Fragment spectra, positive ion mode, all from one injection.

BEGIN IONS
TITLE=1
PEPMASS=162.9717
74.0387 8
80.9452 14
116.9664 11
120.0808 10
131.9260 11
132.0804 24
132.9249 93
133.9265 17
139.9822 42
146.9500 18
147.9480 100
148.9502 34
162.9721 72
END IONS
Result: Likely inorganic or metal-containing ion. It comes off at 1.1 min. Collision energy 30.

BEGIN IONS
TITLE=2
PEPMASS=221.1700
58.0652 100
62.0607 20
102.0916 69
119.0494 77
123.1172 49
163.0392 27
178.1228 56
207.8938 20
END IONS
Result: Low-mass fragments fit 102.0916 C5H12NO+, 62.0607 C2H8NO+, 58.0652 C3H8N+. No formula scored well. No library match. It comes off at 1.7 min. Collision energy 30.

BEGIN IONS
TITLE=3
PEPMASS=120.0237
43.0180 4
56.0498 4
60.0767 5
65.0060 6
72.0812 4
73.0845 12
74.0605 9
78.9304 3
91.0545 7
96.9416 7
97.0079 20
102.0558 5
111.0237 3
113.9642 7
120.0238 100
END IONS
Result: Low-mass fragments fit 43.0180 C2H3O+. No formula scored well. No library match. It comes off at 1.0 min. Collision energy 30.

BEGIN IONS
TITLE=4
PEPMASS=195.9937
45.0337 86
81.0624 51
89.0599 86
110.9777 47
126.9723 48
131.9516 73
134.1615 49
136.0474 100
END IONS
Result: Likely inorganic or metal-containing ion. A better scan would help confirm this. It comes off at 1.9 min. Collision energy 30.

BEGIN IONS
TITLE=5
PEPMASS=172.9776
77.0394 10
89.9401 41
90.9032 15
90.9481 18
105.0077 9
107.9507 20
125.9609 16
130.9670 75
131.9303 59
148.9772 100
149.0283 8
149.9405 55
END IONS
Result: Likely inorganic or metal-containing ion. It comes off at 1.9 min. Collision energy 30.

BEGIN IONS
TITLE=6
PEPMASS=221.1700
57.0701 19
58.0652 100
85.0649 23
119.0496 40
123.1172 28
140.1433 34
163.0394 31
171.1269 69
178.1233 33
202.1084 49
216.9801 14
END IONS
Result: Low-mass fragments fit 58.0652 C3H8N+, 57.0701 C4H9+. No formula scored well. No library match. It comes off at 1.2 min. Collision energy 30.

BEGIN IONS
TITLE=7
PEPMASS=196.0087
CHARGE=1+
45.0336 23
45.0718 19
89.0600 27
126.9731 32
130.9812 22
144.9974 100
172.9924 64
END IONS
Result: No formula scored well. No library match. It comes off at 1.1 min. Collision energy 30.

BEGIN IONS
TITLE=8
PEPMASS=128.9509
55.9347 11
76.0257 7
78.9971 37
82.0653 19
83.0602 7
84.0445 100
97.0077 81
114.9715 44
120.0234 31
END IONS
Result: Ion formula probably C2H3Cl2O2+. This spectrum alone may not be enough to confirm it. Much of the strong signal is not assigned to this ion. It comes off at 1.8 min. Collision energy 30.

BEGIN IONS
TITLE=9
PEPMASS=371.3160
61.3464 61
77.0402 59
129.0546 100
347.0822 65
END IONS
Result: Ion formula probably C22H43O4+. Much of the strong signal is not assigned to this ion. It comes off at 1.8 min. Collision energy 30.

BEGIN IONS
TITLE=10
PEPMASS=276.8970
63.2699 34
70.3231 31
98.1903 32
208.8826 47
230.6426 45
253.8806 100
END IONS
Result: Likely inorganic or metal-containing ion. A better scan would help confirm this. It comes off at 1.7 min. Collision energy 30.

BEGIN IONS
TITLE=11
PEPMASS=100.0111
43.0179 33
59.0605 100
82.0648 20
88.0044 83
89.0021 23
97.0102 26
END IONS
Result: No formula scored well. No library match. The spectrum may be mixed. It comes off at 1.0 min. Collision energy 30.

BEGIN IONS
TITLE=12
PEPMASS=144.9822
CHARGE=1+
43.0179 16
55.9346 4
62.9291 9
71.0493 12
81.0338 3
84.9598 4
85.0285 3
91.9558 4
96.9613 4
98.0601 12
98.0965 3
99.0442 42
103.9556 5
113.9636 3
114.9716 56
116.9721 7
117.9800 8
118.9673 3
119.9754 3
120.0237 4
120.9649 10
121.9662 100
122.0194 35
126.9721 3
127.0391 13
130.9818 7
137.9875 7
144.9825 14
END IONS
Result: Precursor loses CH2O to 114.9716. No formula scored well. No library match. The spectrum may be mixed. It comes off at 1.0 min. Collision energy 30.

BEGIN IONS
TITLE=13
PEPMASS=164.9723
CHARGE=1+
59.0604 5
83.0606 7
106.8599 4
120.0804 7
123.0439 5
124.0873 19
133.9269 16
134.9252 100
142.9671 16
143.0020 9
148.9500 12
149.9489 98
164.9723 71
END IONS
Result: No formula scored well. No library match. It comes off at 1.1 min. Collision energy 30.

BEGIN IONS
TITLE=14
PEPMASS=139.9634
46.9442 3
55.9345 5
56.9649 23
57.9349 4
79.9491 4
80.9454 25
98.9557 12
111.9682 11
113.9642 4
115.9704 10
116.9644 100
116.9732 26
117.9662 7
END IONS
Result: Likely inorganic or metal-containing ion. The spectrum may be mixed. It comes off at 1.7 min. Collision energy 30.

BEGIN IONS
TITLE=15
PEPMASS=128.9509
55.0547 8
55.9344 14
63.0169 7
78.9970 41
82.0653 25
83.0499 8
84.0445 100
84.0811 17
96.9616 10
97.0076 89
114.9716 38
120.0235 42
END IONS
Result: No formula scored well. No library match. It comes off at 1.4 min. Collision energy 30.

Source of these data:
Species: Thermus thermophilus
Instrument: Thermo Orbitrap Exploris 120
This injection: method: positive ion mode; material: sterilized milk culture; group: thermophile; strain: isolate AR1; treatment: thermophilic isolate inoculated, 55 C for 48 hours; chromatography: Reversed phase; ACQUITY UPLC HSS T3 (150 x 2.1mm,1.8um)
Dataset: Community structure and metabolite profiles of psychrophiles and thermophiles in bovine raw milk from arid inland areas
